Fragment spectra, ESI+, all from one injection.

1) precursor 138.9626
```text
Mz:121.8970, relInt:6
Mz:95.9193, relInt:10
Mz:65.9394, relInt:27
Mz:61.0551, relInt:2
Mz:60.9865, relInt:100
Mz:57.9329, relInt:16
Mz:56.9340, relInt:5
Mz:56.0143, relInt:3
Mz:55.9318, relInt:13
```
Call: Reads as inorganic or metal-containing ion. Eluted at 0.3 min.

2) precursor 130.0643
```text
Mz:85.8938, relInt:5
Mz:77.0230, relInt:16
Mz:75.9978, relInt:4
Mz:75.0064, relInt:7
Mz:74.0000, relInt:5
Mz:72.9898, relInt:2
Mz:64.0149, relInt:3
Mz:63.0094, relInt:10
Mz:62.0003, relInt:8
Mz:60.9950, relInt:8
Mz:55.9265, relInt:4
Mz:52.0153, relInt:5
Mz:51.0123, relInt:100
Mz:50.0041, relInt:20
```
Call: Best ion formula, uncertain: C9H8N+. Much of the strong signal is not assigned to this ion. Eluted at 0.8 min.

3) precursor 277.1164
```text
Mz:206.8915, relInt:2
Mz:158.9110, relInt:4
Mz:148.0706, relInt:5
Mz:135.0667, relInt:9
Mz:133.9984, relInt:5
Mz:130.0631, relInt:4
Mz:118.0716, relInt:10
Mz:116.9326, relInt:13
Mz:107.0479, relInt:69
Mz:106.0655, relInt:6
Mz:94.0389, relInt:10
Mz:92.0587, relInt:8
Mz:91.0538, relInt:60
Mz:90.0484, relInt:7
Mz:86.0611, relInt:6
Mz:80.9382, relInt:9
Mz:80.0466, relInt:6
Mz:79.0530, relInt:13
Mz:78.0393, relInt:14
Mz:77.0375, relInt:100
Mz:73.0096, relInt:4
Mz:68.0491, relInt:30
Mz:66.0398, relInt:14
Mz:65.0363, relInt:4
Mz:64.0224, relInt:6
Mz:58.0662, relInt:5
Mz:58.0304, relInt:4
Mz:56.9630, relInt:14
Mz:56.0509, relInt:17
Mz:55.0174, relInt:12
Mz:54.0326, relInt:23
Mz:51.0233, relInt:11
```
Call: [M+H]+ of C14H16N2O4; a weak lead is cyclo(3-Hydroxy-Pro-Tyr), O=C1NC(Cc2ccc(O)cc2)C(=O)N2CC(O)CC12 or something close to it. Likely class: Carboxylic acids and derivatives. Eluted at 0.8 min.
Chance of each structure for C14H16N2O4 [M+H]+: cyclo(3-Hydroxy-Pro-Tyr), O=C1NC(Cc2ccc(O)cc2)C(=O)N2CC(O)CC12 0.59 | something else 0.41
Peak assignments: 130.0631: C9H8N+ | 107.0479: C7H7O+ | 106.0655: C7H8N+ | 91.0538: C7H7+ | 86.0611: C4H8NO+ | 79.0530: C6H7+ | 77.0375: C6H5+ | 68.0491: C4H6N+ | 58.0662: C3H8N+ | 56.0509: C3H6N+ | 55.0174: C3H3O+ | 54.0326: C3H4N+ | 51.0233: C4H3+

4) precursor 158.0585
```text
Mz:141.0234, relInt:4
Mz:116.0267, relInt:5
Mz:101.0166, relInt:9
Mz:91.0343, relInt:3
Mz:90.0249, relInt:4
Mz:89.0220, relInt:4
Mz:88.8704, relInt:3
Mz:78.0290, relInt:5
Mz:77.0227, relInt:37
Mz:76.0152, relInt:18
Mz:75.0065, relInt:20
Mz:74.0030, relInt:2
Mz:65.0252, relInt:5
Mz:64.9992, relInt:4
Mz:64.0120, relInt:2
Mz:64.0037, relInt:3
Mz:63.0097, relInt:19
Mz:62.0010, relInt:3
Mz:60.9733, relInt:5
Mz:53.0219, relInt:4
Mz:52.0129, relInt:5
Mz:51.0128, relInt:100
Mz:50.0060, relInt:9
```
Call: No confident formula. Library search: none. Eluted at 0.8 min.

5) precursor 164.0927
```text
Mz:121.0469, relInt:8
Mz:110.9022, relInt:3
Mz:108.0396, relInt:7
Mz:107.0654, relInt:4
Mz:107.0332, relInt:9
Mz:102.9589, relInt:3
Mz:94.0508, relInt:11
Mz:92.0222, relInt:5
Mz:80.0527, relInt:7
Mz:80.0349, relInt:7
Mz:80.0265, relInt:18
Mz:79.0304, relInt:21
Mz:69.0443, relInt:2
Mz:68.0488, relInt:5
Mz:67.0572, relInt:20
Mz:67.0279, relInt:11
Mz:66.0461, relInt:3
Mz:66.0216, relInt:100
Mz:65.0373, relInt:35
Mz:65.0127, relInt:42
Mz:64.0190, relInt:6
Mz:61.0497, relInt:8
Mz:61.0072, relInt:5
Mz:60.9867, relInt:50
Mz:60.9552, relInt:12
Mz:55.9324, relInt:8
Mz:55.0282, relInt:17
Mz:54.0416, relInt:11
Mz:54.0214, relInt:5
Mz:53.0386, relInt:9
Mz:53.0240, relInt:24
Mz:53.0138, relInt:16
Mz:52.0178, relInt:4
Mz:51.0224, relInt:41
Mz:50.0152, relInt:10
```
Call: C7H10N5+; most likely C7H9N5 as [M+H]+. No structure assigned. Eluted at 0.8 min.
Chance of each structure: 6-dimethylaminopurine, CN(C)c1ncnc2nc[nH]c12 as [M+H]+ 0.35 | 3,9-dimethyladenine, Cn1cnc2c(N)nc[n+](C)c21 as [M]+ 0.08 | something else 0.57
Peak assignments: 79.0304: C4H3N2+ loss of C3H7N3 | 68.0488: C4H6N+ loss of C3H4N4 | 65.0127: C3HN2+ loss of C4H9N3 | 64.0190: C4H2N+ | 55.0282: C2H3N2+ | 53.0386: C4H5+ | 53.0138: C2HN2+ | 52.0178: C3H2N+ | 51.0224: C4H3+

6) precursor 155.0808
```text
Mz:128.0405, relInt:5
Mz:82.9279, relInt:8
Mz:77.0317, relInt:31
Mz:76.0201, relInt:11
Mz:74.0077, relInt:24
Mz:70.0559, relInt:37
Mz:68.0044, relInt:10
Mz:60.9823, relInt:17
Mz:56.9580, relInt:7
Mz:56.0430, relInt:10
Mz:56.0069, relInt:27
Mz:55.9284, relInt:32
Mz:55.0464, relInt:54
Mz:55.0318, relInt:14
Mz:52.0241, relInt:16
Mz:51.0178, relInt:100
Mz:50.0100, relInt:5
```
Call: The ion is C7H11N2O2+. This scan alone may not settle the call. Much of the strong signal is not assigned to this ion. Eluted at 0.6 min.

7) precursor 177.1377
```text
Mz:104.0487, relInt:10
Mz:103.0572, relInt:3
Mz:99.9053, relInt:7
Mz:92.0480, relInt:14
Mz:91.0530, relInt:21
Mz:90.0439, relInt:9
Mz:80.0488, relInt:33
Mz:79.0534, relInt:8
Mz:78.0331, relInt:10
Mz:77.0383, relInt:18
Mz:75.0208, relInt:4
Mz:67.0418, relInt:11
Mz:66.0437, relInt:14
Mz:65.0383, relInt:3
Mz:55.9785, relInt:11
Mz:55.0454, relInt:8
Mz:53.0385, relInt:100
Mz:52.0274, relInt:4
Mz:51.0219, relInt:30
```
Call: C11H17N2+; most likely C11H16N2 as [M+H]+. No structure assigned. Eluted at 0.6 min.
Peak assignments: 104.0487: C7H6N+ loss of C4H11N | 92.0480: C6H6N+ loss of C5H11N | 91.0530: C7H7+ loss of C4H10N2 | 80.0488: C5H6N+ loss of C6H11N | 79.0534: C6H7+ loss of C5H10N2 | 78.0331: C5H4N+ loss of C6H13N | 77.0383: C6H5+ | 53.0385: C4H5+ | 51.0219: C4H3+

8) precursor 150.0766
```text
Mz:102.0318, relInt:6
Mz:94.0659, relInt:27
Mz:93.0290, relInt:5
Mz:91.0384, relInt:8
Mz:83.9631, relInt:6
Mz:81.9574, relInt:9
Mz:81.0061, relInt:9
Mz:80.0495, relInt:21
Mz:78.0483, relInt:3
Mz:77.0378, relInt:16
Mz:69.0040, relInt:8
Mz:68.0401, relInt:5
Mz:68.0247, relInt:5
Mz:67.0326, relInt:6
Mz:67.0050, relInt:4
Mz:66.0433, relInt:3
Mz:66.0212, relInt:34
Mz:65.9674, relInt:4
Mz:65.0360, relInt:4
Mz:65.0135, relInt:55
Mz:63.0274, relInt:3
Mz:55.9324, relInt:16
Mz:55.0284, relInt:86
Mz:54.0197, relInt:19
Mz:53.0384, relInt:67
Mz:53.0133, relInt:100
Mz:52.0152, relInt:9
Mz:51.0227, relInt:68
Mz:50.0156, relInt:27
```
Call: Tentatively 3-methyladenine, Cn1cnc(=N)c2nc[nH]c21 (C6H7N5, [M+H]+). Eluted at 0.5 min.
Chance of each structure for C6H7N5 [M+H]+: 3-methyladenine, Cn1cnc(=N)c2nc[nH]c21 0.58 | CNc1ncnc2nc[nH]c12 0.08 | something else 0.34
Peak assignments: 65.0135: C3HN2+ loss of C3H7N3 | 55.0284: C2H3N2+ loss of C4H5N3 | 53.0133: C2HN2+ loss of C4H7N3

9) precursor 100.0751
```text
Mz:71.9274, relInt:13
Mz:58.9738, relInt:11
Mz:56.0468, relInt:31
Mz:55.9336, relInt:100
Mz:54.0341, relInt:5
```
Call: The ion is C5H10NO+. Much of the strong signal is not assigned to this ion. Eluted at 0.7 min.

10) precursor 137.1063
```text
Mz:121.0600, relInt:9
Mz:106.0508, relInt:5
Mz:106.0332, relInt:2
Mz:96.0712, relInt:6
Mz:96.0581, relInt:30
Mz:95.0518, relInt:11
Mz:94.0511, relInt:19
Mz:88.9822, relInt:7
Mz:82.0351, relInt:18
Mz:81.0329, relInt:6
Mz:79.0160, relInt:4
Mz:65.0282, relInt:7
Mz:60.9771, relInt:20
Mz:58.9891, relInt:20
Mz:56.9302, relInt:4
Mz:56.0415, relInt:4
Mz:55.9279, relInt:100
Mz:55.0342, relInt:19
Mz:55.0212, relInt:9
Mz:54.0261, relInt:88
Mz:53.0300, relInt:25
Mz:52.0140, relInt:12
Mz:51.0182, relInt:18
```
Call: The ion is C8H13N2+. This scan alone may not settle the call. Much of the strong signal is not assigned to this ion. Eluted at 0.5 min.

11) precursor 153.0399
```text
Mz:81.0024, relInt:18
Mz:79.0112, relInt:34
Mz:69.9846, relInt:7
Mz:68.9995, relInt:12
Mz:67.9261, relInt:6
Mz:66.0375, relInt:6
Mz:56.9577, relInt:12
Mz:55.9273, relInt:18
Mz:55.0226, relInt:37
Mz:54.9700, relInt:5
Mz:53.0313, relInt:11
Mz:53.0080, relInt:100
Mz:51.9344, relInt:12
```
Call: The ion is C5H5N4O2+. This scan alone may not settle the call. Much of the strong signal is not assigned to this ion. Eluted at 0.5 min.

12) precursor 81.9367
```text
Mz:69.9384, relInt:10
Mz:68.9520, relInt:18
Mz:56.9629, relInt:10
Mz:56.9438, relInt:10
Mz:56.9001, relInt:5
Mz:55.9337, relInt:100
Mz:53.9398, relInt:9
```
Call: Reads as inorganic or metal-containing ion. Eluted at 0.1 min.

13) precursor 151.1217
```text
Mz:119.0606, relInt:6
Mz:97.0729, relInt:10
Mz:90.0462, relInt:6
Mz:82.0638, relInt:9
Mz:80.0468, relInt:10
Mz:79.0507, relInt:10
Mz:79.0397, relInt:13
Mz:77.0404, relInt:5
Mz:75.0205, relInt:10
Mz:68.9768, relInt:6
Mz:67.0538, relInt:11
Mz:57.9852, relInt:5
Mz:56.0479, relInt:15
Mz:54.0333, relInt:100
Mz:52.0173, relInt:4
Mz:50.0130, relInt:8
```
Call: C9H15N2+; most likely C9H14N2 as [M+H]+. No structure assigned. Eluted at 0.7 min.
Chance of each structure for C9H14N2 [M+H]+: 4-methyl-N-[(Z)-prop-2-enylideneamino]pent-1-en-3-imine, C=CC=NN=C(C=C)C(C)C 0.09 | N,N'-bis(ethenyl)-N-ethylprop-2-enimidamide, C=CN=C(C=C)N(C=C)CC 0.07 | N#CCCN1CC=CCCC1 (in silico) 0.03 | something else 0.81
Peak assignments: 82.0638: C5H8N+ loss of C4H7N | 67.0538: C5H7+ loss of C4H8N2 | 56.0479: C3H6N+ loss of C6H9N | 54.0333: C3H4N+ loss of C6H11N

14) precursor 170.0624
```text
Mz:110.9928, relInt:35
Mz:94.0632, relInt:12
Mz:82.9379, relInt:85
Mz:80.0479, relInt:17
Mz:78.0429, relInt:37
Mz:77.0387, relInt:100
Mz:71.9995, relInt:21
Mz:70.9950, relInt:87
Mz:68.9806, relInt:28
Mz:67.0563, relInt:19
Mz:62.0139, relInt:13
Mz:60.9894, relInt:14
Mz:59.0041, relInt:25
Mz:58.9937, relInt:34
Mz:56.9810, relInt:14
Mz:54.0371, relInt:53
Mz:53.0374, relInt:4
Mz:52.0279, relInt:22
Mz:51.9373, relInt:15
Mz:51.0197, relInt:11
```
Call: Best ion formula, uncertain: C8H12NOS+. Much of the strong signal is not assigned to this ion. Eluted at 0.7 min.

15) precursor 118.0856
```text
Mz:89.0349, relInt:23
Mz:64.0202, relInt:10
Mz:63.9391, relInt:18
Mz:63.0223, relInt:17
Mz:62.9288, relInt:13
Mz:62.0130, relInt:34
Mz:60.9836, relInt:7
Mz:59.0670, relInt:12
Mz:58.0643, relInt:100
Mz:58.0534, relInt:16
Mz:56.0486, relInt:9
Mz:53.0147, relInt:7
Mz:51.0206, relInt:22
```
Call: The ion is C5H12NO2+. This scan alone may not settle the call. Much of the strong signal is not assigned to this ion. Eluted at 0.8 min.

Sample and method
Sample origin: Antarctic bacteria
Instrument: Agilent QTOF
Preparation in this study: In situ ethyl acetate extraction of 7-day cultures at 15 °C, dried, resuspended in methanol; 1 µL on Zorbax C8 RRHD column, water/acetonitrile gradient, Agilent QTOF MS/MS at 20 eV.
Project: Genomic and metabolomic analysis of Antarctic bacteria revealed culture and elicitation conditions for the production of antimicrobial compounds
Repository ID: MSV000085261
